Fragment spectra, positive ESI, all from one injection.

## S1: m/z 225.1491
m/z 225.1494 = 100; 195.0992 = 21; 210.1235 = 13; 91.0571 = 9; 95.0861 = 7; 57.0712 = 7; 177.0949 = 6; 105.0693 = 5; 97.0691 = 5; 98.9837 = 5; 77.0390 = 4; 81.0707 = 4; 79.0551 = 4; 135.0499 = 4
Best ion formula, uncertain: C13H21O3+. tR 314 s.

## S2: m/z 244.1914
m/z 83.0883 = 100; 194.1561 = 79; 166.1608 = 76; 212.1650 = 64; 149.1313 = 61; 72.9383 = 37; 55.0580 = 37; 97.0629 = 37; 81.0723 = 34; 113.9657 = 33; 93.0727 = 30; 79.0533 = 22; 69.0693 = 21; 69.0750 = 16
Likely formula C13H25NO3 ([M+H]+, ion C13H26NO3+). Some main peaks are unassigned, so the spectrum may be mixed. tR 314 s.

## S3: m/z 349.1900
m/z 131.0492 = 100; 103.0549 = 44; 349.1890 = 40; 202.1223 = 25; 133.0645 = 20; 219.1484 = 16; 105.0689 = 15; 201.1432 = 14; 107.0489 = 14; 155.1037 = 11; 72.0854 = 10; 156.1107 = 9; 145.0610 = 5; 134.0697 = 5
Tentatively O=C(C=Cc1ccccc1)NCCCCNC(=O)C=Cc1ccccc1 (C22H24N2O2, [M+H]+). Estimated probability 0.59. tR 314 s.
Ranked candidates for C22H24N2O2 [M+H]+: O=C(C=Cc1ccccc1)NCCCCNC(=O)C=Cc1ccccc1 0.59; 2-ethenyl-N-[4-[(2-ethenylbenzoyl)amino]butyl]benzamide, C=Cc1ccccc1C(=O)NCCCCNC(=O)c1ccccc1C=C 0.03; other 0.38
Fragment ions: 103.0549 = C8H7+; 105.0689 = C8H9+; 107.0489 = C7H7O+; 131.0492 = C9H7O+; 133.0645 = C9H9O+; 202.1223 = C13H16NO+; 219.1484 = C13H19N2O+; 349.1890 = C22H25N2O2+ (precursor)

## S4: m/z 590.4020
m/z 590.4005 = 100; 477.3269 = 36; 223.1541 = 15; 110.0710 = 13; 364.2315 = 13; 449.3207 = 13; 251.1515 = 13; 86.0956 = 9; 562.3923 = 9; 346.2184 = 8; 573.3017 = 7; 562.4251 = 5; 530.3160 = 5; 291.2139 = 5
Likely formula C30H51N7O5 ([M+H]+, ion C30H52N7O5+). A better scan would help confirm this. Estimated probability 0.72. tR 315 s.
Fragment ions: 86.0956 = C5H12N+; 110.0710 = C5H8N3+; 251.1515 = C12H19N4O2+; 346.2184 = C13H28N7O4+; 364.2315 = C13H30N7O5+; 477.3269 = C29H41N4O2+; 590.4005 = C30H52N7O5+ (precursor)

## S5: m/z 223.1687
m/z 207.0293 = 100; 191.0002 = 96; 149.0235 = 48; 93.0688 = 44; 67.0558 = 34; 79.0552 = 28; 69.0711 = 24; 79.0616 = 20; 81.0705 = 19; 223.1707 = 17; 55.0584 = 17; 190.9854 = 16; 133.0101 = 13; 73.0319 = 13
Best ion formula, uncertain: C14H23O2+. Some main peaks are unassigned, so the spectrum may be mixed. tR 316 s.

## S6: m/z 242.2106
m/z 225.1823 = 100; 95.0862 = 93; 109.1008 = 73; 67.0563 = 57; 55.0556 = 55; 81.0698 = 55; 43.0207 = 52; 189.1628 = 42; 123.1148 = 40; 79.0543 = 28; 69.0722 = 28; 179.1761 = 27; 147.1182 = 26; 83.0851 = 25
Composition C14H28NO2+; not identified further. Estimated probability 0.97. tR 316 s.
Fragment ions: 55.0556 = C4H7+; 79.0543 = C6H7+; 81.0698 = C6H9+; 83.0851 = C6H11+; 95.0862 = C7H11+; 109.1008 = C8H13+; 147.1182 = C11H15+; 189.1628 = C14H21+

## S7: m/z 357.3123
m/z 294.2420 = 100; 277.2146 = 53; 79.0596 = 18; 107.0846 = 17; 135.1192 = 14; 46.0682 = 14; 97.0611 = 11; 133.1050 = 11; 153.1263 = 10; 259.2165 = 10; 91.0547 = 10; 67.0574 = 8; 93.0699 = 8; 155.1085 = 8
Low-mass fragments fit 155.1085 C9H15O2+, 91.0547 C7H7+. Candidate ion formulas, none certain: C20H41N2O3+ (score 0.27, explains 47%). tR 319 s.

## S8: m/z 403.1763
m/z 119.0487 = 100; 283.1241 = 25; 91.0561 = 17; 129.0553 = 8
Likely formula C22H26O7 ([M+H]+, ion C22H27O7+). Class: Benzene and substituted derivatives. Estimated probability 0.90. tR 319 s.
Fragment ions: 119.0487 = C8H7O+; 129.0553 = C6H9O3+

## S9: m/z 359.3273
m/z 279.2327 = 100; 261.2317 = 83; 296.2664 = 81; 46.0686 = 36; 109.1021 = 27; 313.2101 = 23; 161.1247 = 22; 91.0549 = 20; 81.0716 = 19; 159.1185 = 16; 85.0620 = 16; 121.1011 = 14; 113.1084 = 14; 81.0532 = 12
Low-mass fragments fit 113.1084 C6H13N2+, 109.1021 C8H13+, 91.0549 C7H7+, 81.0716 C6H9+. tR 319 s.

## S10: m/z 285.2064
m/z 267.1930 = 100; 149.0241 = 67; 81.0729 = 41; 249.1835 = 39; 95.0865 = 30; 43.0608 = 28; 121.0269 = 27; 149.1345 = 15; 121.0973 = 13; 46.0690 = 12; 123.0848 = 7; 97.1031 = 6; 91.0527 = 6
Best ion formula, uncertain: C16H29O4+. tR 320 s.

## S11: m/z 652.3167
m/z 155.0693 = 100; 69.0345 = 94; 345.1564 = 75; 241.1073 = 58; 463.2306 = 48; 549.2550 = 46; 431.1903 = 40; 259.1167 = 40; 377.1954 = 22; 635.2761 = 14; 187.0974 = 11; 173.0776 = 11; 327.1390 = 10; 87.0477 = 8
Best ion formula, uncertain: C29H50NO15+. Class: Carboxylic acids and derivatives. A better scan would help confirm this. Estimated probability 0.77. tR 321 s.
Fragment ions: 69.0345 = C4H5O+; 155.0693 = C8H11O3+; 187.0974 = C9H15O4+; 241.1073 = C12H17O5+; 259.1167 = C12H19O6+; 327.1390 = C23H19O2+; 345.1564 = C16H25O8+; 431.1903 = C20H31O10+; 549.2550 = C25H41O13+

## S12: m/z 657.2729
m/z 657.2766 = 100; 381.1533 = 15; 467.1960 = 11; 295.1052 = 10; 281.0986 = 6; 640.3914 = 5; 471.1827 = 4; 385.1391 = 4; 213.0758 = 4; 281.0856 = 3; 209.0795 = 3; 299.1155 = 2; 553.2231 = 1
Likely formula C29H46O15 ([M+Na]+, ion C29H46NaO15+). Class: Carboxylic acids and derivatives. A better scan would help confirm this. Estimated probability 0.89. tR 321 s.
Ranked candidates for C29H46O15 [M+Na]+: COC(=O)CC(C)OC(=O)CC(C)OC(=O)CC(C)OC(=O)CC(C)OC(=O)CC(C)OC(=O)CC(C)OC(=O)CC(C)O (in silico) 0.15; other 0.85
Fragment ions: 295.1052 = C11H19O9+; 299.1155 = C14H19O7+; 471.1827 = C20H32NaO11+; 553.2231 = C25H38NaO12+; 657.2766 = C29H46NaO15+ (precursor)

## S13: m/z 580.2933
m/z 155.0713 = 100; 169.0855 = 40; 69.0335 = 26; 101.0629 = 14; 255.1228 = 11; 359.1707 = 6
Likely formula C26H42O13 ([M+NH4]+, ion C26H46NO13+). Estimated probability 0.90. tR 322 s.
Fragment ions: 69.0335 = C4H5O+; 155.0713 = C8H11O3+; 169.0855 = C9H13O3+; 255.1228 = C13H19O5+; 359.1707 = C17H27O8+

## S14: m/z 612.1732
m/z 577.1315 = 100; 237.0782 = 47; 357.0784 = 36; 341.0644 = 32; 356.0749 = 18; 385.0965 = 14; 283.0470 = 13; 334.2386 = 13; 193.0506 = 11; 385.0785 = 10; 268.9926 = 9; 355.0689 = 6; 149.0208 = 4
Likely formula C30H26O13 ([M+NH4]+, ion C30H30NO13+). A better scan would help confirm this. Estimated probability 0.82. tR 322 s.
Ranked candidates for C30H26O13 [M+NH4]+: O=C(O)c1ccc(C(=O)OCCOC(=O)c2ccc(C(=O)OCCOC(=O)c3ccc(C(=O)OCCO)cc3)cc2)cc1 0.40; other 0.60
Fragment ions: 193.0506 = C10H9O4+; 237.0782 = C12H13O5+; 283.0470 = C12H11O8+; 341.0644 = C18H13O7+; 355.0689 = C15H15O10+; 357.0784 = C22H13O5+; 385.0785 = C16H17O11+; 577.1315 = C30H25O12+

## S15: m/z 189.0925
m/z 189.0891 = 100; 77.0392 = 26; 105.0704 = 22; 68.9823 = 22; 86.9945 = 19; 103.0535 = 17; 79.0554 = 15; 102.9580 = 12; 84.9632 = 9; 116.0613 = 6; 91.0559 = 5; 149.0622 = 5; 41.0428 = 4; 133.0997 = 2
Low-mass fragments fit 105.0704 C8H9+, 79.0554 C6H7+, 77.0392 C6H5+. tR 323 s.

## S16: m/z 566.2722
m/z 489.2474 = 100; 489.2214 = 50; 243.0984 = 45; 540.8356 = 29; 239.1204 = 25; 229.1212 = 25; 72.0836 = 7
Candidate ion formulas, none certain: C25H45NO11P+ (score 0.09, explains 77%). tR 323 s.

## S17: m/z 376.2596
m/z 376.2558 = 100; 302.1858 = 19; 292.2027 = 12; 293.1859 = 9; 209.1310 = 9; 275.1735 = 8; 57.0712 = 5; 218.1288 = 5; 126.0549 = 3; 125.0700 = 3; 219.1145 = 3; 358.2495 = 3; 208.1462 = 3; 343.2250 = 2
Mass differences fit H2O to 358.2495. Candidate ion formulas, none certain: C21H34N3O3+ (score 0.78, explains 81%). If right, neutral C21H33N3O3, [M+H]+. If C21H34N3O3+: fragments: 358.2495 C21H32N3O2+, 302.1858 C17H24N3O2+, 293.1859 C16H25N2O3+, 292.2027 C16H26N3O2+, 219.1145 C12H15N2O2+, 218.1288 C12H16N3O+, 209.1310 C11H17N2O2+, 208.1462 C11H18N3O+, 126.0549 C6H8NO2+, 125.0700 C6H9N2O+, 57.0712 C4H9+. tR 325 s.

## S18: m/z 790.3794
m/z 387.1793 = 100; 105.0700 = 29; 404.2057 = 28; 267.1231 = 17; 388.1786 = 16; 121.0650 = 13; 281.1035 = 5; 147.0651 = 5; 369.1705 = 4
Likely formula C22H26O6 ([2M+NH4]+, ion C44H56NO12+). Another ion of the same compound would help confirm this. Estimated probability 0.85. tR 325 s.
Fragment ions: 105.0700 = C8H9+; 121.0650 = C8H9O+; 147.0651 = C6H11O4+; 267.1231 = C14H19O5+; 281.1035 = C14H17O6+; 369.1705 = C22H25O5+; 387.1793 = C22H27O6+; 388.1786 = C21H26NO6+

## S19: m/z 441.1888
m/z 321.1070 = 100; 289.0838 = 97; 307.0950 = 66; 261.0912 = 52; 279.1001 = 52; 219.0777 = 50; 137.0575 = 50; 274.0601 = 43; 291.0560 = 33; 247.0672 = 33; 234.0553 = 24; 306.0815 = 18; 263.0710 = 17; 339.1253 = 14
Best ion formula, uncertain: C25H29O7+. A better scan would help confirm this. Some main peaks are unassigned, so the spectrum may be mixed. tR 328 s.

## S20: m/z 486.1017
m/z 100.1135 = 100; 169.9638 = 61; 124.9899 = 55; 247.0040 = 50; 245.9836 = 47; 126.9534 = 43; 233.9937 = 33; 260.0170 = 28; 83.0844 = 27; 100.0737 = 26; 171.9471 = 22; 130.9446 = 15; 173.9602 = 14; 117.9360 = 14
Low-mass fragments fit 100.1135 C6H14N+, 83.0844 C6H11+. tR 328 s.

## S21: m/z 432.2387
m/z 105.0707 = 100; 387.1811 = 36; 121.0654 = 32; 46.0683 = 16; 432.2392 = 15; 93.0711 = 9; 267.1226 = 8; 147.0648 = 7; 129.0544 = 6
Best ion formula, uncertain: C24H34NO6+. Estimated probability 0.85. tR 328 s.
Fragment ions: 93.0711 = C7H9+; 105.0707 = C8H9+; 121.0654 = C8H9O+; 129.0544 = C6H9O3+; 147.0648 = C6H11O4+; 267.1226 = C14H19O5+; 387.1811 = C22H27O6+; 432.2392 = C24H34NO6+ (precursor)

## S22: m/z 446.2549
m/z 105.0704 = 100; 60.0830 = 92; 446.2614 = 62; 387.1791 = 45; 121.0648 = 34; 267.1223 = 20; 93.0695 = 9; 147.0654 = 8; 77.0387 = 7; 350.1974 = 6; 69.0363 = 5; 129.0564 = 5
Mass differences fit C3H9N to 387.1791. Low-mass fragments fit 105.0704 C8H9+, 77.0387 C6H5+. tR 329 s.

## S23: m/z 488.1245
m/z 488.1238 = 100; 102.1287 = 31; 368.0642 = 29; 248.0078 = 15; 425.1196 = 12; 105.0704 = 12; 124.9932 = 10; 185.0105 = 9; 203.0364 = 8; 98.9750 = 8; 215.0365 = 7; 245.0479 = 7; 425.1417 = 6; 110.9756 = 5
Low-mass fragments fit 105.0704 C8H9+, 102.1287 C6H16N+. Candidate ion formulas, none certain: C20H26NO11S+ (score 0.12, explains 84%). tR 330 s.

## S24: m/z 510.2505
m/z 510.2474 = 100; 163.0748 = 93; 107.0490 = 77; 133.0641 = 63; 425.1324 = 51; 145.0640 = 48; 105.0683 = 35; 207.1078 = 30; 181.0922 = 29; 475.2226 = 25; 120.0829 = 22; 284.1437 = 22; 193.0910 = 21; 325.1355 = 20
Composition C29H36NO7+; not identified further. A better scan would help confirm this. Estimated probability 0.94. tR 330 s.
Fragment ions: 107.0490 = C7H7O+; 133.0641 = C9H9O+; 145.0640 = C10H9O+; 163.0748 = C10H11O2+; 284.1437 = C21H18N+; 510.2474 = C29H36NO7+ (precursor)

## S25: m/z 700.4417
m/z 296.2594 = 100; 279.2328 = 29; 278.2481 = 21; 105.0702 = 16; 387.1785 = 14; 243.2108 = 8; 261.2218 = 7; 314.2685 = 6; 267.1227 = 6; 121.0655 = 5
Low-mass fragments fit 105.0702 C8H9+. Candidate ion formulas, none certain: C38H63NNaO9+ (score 0.08, explains 95%). tR 330 s.

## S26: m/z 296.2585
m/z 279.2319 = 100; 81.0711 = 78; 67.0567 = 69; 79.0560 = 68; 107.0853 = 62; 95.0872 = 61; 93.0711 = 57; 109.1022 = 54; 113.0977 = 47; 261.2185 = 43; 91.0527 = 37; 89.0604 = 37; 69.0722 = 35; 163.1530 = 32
Best ion formula, uncertain: C18H34NO2+. Estimated probability 0.87. tR 331 s.
Fragment ions: 81.0711 = C6H9+; 93.0711 = C7H9+; 95.0872 = C7H11+; 107.0853 = C8H11+; 109.1022 = C8H13+; 113.0977 = C7H13O+; 279.2319 = C18H31O2+

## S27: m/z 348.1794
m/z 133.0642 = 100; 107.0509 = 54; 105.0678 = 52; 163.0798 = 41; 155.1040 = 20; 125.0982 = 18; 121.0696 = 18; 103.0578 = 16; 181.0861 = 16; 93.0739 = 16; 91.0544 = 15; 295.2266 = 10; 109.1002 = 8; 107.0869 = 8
Composition C19H26NO5+; not identified further. A better scan would help confirm this. tR 331 s.

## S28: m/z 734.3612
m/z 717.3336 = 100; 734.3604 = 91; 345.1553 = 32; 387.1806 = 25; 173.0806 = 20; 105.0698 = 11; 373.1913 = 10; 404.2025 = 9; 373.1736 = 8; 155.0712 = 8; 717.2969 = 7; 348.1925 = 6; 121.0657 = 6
Mass differences fit NH3 to 717.3336. Candidate ion formulas, none certain: C34H56NO16+ (score 0.43, explains 93%); C47H48N3O5+ (score 0.13, explains 91%); C40H52N3O10+ (score 0.09, explains 93%). tR 332 s.

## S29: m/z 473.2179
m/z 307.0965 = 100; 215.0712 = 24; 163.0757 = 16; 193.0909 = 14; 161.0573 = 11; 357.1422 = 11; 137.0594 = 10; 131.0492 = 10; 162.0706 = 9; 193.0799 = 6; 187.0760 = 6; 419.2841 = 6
Best ion formula, uncertain: C26H33O8+. A better scan would help confirm this. Some main peaks are unassigned, so the spectrum may be mixed. tR 333 s.

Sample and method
Source given for the study: unidentified soil organisms
Acquired on: TripleTOF 5600
Run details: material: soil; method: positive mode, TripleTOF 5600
Project: Nitrogen deposition soil samples
MassIVE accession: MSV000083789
